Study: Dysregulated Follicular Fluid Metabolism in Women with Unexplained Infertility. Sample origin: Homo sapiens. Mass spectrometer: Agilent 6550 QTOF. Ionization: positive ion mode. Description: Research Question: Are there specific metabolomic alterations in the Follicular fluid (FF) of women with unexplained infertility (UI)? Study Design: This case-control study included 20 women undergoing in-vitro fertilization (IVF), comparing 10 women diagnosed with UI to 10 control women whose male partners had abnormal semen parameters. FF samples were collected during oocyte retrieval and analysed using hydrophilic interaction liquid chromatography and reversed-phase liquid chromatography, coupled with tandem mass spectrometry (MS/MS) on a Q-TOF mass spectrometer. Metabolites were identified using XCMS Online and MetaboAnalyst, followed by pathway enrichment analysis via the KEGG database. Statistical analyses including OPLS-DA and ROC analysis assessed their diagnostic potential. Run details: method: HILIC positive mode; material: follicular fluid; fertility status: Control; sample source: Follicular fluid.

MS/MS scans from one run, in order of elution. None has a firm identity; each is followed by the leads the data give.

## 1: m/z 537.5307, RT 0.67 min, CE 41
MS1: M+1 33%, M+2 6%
**Tall (> 25 %)** 282.2765 [C18H36NO+]
**Medium (5–25 %)** 281.2930 [C18H37N2+]; 283.2776
[M+H]+ of C34H68N2O2; a weak lead is N-[2-(hexadecanoylamino)ethyl]hexadecanamide, CCCCCCCCCCCCCCCC(=O)NCCNC(=O)CCCCCCCCCCCCCCC or something close to it. Likely class: Fatty Acyls.
Chance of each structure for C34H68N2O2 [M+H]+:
- N-[2-(hexadecanoylamino)ethyl]hexadecanamide, CCCCCCCCCCCCCCCC(=O)NCCNC(=O)CCCCCCCCCCCCCCC 0.66
- not listed 0.34

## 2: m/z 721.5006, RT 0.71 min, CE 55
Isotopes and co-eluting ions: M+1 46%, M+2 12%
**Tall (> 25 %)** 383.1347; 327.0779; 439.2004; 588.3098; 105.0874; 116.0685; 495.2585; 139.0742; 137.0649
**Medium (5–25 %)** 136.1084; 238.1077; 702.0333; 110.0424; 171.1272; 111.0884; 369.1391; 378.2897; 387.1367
Small ions: 139.0742 C8H11O2+. No confident formula. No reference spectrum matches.

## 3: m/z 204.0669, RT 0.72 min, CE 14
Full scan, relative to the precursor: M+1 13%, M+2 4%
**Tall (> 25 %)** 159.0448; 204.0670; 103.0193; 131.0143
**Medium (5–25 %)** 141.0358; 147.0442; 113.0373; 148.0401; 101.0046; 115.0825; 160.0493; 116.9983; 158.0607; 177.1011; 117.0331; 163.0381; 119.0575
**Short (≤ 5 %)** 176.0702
Mass differences fit CH3NO to 159.0448. No confident formula. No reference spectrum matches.

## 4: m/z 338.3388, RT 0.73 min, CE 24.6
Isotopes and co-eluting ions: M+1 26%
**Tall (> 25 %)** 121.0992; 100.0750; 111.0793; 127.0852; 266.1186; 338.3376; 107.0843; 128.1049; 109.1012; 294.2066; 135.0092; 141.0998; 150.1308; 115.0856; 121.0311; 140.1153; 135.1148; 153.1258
Tentative composition C22H44NO+.

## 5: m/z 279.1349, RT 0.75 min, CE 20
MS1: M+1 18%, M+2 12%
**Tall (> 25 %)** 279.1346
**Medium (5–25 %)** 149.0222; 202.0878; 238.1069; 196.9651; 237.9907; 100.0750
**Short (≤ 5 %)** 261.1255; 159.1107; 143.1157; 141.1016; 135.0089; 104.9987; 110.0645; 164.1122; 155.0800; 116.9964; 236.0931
Small ions: 159.1107 C7H15N2O2+, 100.0750 C5H10NO+. No confident formula. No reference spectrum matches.

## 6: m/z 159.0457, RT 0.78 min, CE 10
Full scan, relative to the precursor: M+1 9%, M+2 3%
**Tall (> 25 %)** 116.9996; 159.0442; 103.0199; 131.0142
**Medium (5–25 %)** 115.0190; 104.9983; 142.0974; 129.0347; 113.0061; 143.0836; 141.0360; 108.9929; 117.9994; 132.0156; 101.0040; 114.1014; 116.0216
Mass differences fit C2H4 to 131.0142, CH2O to 129.0347, C3H6 to 116.9996. Tentative formulas, best first: C7H11O2S+, score 0.22. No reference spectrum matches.

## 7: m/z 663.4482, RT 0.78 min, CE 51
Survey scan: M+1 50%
**Tall (> 25 %)** 383.1377 [C22H24O4P+]; 439.1989 [C26H32O4P+]; 495.2585; 327.0752 [C18H16O4P+]
**Medium (5–25 %)** 251.0467; 496.2652; 143.0948; 235.0573; 147.1138; 136.0594
**Short (≤ 5 %)** 310.3050; 121.0300; 278.2816; 567.2271; 141.0857
Likely Tris(2,4-di-tert-butylphenyl)phosphate, CC(C)(C)c1ccc(OP(=O)(Oc2ccc(C(C)(C)C)cc2C(C)(C)C)Oc2ccc(C(C)(C)C)cc2C(C)(C)C)c(C(C)(C)C)c1 or a close isomer (C42H63O4P, [M+H]+).
Chance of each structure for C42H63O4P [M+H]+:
- Tris(2,4-di-tert-butylphenyl)phosphate, CC(C)(C)c1ccc(OP(=O)(Oc2ccc(C(C)(C)C)cc2C(C)(C)C)Oc2ccc(C(C)(C)C)cc2C(C)(C)C)c(C(C)(C)C)c1 0.41
- tris(3,5-ditert-butylphenyl) phosphate, CC(C)(C)c1cc(OP(=O)(Oc2cc(C(C)(C)C)cc(C(C)(C)C)c2)Oc2cc(C(C)(C)C)cc(C(C)(C)C)c2)cc(C(C)(C)C)c1 0.03
- not listed 0.56

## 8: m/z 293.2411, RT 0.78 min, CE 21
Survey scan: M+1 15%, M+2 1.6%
**Tall (> 25 %)** 160.1313 [C8H18NO2+]
**Medium (5–25 %)** 142.1210 [C8H16NO+]
**Short (≤ 5 %)** 102.0913; 161.1344
[M+H]+ of C14H32N2O4; best candidate, uncertain: Edetol, CC(O)CN(CCN(CC(C)O)CC(C)O)CC(C)O.
Chance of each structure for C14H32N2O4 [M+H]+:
- Edetol, CC(O)CN(CCN(CC(C)O)CC(C)O)CC(C)O 0.53
- not listed 0.47

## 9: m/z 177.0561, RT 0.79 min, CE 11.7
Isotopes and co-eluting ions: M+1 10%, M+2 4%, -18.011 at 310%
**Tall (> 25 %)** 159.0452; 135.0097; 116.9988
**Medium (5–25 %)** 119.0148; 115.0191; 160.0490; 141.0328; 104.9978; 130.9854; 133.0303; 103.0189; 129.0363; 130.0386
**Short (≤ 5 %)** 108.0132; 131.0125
Likely aluminium adduct ion: AlC5H12NO4+.

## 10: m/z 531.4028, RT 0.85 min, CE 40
**Tall (> 25 %)** 104.9994 [C3H5O2S+]
**Medium (5–25 %)** 143.0159; 119.0836 [C9H11+]; 123.1158 [C9H15+]
**Short (≤ 5 %)** 177.1236
Tentative composition C30H59O5S+. This spectrum alone may not be enough to confirm it.
Chance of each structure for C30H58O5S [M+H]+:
- Didodecyl 3,3'-sulphinylbispropionate, CCCCCCCCCCCCOC(=O)CC[S+]([O-])CCC(=O)OCCCCCCCCCCCC 0.09
- CCCCCCCCCCCCOC(=O)CCSCC(O)C(=O)OCCCCCCCCCCCC 0.07
- CCCCCCCCCCCCOC(=O)CCSCCC(=O)OCCCCCCCCCCCCO (in silico) 0.04
- not listed 0.80

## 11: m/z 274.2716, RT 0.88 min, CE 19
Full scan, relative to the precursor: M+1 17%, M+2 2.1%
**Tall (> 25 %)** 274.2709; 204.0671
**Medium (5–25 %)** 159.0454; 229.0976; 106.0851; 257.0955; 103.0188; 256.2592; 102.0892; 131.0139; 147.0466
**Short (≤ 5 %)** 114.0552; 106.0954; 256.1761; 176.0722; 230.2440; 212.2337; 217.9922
Likely formula C16H35NO2 ([M+H]+, ion C16H36NO2+).

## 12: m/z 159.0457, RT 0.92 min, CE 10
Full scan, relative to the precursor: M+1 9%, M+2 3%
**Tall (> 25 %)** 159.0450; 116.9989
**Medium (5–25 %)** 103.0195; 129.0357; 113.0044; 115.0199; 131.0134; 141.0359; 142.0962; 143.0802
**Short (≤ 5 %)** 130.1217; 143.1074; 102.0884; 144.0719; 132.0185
Mass differences fit C2H4 to 131.0134, CH2O to 129.0357, C3H6 to 116.9989, C2H6O to 113.0044. No confident formula. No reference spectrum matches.

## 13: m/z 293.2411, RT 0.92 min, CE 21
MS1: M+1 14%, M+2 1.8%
**Tall (> 25 %)** 160.1313 [C8H18NO2+]
**Medium (5–25 %)** 142.1214 [C8H16NO+]; 102.0893 [C5H12NO+]
[M+H]+ of C14H32N2O4; best candidate, uncertain: Edetol, CC(O)CN(CCN(CC(C)O)CC(C)O)CC(C)O.
Chance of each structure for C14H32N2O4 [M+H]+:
- Edetol, CC(O)CN(CCN(CC(C)O)CC(C)O)CC(C)O 0.53
- not listed 0.47

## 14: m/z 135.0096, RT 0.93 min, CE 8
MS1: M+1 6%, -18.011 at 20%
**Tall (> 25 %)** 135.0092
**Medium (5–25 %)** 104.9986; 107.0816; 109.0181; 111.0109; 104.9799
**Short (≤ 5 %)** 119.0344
Mass differences fit CH2O to 104.9986. No confident formula. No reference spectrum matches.

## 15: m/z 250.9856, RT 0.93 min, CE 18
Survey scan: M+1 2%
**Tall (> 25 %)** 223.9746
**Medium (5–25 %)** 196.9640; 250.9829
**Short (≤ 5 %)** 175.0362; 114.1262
Reads as inorganic or metal-containing ion.
